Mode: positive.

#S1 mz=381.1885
1. 69.0703,51 <C5H9+>
2. 71.0495,77 <C4H7O+>
3. 72.0811,494
4. 81.0701,92 <C6H9+>
5. 89.1075,307
6. 91.0546,53 <C7H7+>
7. 91.8907,59
8. 93.0700,79 <C7H9+>
9. 95.0496,51 <C6H7O+>
10. 95.0857,110 <C7H11+>
11. 98.0603,74
12. 99.0443,233 <C5H7O2+>
13. 105.0701,62 <C8H9+>
14. 107.0857,72 <C8H11+>
15. 119.0859,52 <C9H11+>
16. 121.1014,77 <C9H13+>
17. 123.0808,118 <C8H11O+>
18. 125.0601,74 <C7H9O2+>
19. 135.0811,58 <C9H11O+>
20. 145.1015,53 <C11H13+>
21. 149.0965,50 <C10H13O+>
22. 151.0753,51 <C9H11O2+>
23. 155.1071,59 <C9H15O2+>
24. 159.1172,56 <C12H15+>
25. 259.1211,65
26. 321.1671,106 <C16H26NaO5+ loss of C2H4O2>
27. 363.3010,141
28. 381.1889,999 <C18H30NaO7+ precursor>
Best ion formula, uncertain: C18H30NaO7+. This ion alone may not settle the call. It comes off at 3.6 min.

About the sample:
Source: Homo sapiens
Instrument: Q Exactive
Study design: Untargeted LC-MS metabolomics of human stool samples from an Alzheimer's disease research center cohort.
Material: stool
Title: U19 Stanford ADRC Samples
MassIVE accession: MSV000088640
